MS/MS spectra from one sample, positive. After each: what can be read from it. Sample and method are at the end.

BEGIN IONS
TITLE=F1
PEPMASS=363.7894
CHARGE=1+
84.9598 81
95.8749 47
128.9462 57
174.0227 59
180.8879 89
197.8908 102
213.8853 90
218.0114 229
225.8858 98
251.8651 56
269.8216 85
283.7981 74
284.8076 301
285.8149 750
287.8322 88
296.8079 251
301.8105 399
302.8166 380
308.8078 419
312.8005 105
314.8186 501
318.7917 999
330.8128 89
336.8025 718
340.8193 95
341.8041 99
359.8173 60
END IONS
Likely inorganic or metal-containing ion. (p = 0.80). Eluted at 722 s.

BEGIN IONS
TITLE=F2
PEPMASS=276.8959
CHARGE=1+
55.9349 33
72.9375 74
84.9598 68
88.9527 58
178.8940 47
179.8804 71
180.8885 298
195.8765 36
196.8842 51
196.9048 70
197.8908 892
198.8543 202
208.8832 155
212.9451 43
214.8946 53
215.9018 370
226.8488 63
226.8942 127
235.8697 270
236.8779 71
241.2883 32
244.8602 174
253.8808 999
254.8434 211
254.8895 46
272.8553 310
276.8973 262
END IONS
Likely inorganic or metal-containing ion. (p = 0.80). Eluted at 719 s.

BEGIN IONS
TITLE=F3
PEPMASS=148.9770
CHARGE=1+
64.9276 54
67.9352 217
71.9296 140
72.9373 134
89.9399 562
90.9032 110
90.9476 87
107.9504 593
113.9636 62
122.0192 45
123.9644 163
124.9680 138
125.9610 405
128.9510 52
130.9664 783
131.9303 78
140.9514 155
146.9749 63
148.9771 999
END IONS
Likely inorganic or metal-containing ion. (p = 0.80). Eluted at 721 s.

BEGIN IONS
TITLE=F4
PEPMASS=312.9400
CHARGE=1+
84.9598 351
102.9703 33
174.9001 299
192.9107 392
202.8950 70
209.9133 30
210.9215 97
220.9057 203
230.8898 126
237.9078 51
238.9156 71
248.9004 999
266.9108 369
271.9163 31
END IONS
Likely inorganic or metal-containing ion. (p = 0.80). Eluted at 719 s.

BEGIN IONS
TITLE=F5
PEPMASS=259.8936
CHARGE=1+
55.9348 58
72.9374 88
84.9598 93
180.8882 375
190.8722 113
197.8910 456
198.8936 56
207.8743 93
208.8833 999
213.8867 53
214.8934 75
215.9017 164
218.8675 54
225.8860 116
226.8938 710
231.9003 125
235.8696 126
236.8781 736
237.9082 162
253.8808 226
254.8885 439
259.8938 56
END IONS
Likely inorganic or metal-containing ion. (p = 0.80). Eluted at 720 s.

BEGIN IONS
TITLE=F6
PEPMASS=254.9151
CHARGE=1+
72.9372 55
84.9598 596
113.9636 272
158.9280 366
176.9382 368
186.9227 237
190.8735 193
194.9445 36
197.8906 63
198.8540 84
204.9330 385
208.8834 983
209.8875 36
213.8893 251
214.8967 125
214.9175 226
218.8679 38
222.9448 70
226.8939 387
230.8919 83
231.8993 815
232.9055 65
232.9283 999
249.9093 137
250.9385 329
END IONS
Likely inorganic or metal-containing ion. (p = 0.80). Eluted at 719 s.

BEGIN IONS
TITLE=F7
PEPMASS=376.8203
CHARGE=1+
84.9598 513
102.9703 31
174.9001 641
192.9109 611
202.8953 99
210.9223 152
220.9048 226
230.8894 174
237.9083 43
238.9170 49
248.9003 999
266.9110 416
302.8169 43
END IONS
Likely inorganic or metal-containing ion. (p = 0.80). Eluted at 720 s.

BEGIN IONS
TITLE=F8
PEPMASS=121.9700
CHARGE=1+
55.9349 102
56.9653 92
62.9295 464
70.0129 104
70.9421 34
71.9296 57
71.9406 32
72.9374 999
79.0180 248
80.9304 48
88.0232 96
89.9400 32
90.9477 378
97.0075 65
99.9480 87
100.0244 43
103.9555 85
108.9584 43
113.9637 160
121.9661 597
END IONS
Likely inorganic or metal-containing ion. (p = 0.80). Eluted at 723 s.

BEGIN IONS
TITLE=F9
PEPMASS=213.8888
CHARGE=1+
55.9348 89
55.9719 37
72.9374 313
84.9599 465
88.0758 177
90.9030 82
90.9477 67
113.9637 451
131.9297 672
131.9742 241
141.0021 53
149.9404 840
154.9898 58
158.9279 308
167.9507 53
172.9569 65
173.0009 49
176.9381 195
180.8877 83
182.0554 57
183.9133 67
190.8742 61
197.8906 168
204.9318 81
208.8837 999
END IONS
Likely inorganic or metal-containing ion. (p = 0.80). Eluted at 724 s.

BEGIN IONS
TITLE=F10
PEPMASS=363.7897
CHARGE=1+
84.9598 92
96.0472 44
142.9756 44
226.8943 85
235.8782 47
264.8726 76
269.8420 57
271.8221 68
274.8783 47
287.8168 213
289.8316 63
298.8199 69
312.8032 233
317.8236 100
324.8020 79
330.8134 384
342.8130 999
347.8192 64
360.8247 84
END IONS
Likely inorganic or metal-containing ion. (p = 0.80). Eluted at 722 s.

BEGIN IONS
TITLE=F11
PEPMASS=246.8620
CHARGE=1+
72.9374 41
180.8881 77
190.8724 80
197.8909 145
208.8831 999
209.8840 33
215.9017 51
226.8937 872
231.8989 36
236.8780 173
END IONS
Likely inorganic or metal-containing ion. (p = 0.80). Eluted at 720 s.

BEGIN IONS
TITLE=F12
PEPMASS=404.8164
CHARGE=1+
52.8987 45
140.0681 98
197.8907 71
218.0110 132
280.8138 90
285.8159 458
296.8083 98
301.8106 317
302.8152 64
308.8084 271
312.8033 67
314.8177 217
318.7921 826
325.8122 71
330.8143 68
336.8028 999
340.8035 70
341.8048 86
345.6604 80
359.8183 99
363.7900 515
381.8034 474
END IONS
Likely inorganic or metal-containing ion. (p = 0.80). Eluted at 723 s.

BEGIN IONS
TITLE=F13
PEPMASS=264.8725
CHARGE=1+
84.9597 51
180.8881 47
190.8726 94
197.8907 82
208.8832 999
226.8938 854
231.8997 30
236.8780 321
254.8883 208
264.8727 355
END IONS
Likely inorganic or metal-containing ion. (p = 0.80). Eluted at 719 s.

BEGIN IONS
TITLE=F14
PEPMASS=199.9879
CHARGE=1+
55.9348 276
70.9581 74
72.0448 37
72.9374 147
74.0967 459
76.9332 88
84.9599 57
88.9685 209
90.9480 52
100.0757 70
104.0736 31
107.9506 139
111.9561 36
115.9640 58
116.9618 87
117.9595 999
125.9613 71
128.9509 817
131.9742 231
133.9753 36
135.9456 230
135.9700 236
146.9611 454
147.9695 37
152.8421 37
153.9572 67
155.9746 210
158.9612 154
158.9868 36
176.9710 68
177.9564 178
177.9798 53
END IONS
Likely inorganic or metal-containing ion. (p = 0.80). Eluted at 720 s.

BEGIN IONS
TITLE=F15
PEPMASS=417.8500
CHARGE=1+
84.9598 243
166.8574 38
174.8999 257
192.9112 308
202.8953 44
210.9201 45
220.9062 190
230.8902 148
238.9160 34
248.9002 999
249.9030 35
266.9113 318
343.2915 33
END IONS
Likely inorganic or metal-containing ion. (p = 0.80). Eluted at 724 s.

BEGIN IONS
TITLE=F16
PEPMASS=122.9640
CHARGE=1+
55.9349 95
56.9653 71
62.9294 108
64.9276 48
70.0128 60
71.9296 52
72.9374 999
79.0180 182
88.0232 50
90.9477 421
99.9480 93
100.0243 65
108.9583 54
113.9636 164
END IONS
Likely inorganic or metal-containing ion. (p = 0.80). Eluted at 721 s.

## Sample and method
Sample origin: Mus musculus
Instrument: Q Exactive
Preparation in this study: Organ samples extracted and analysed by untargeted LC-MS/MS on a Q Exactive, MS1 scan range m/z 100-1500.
Sample: material: brain; sex: female
Title: ABX 3D Mouse Plates 22-28
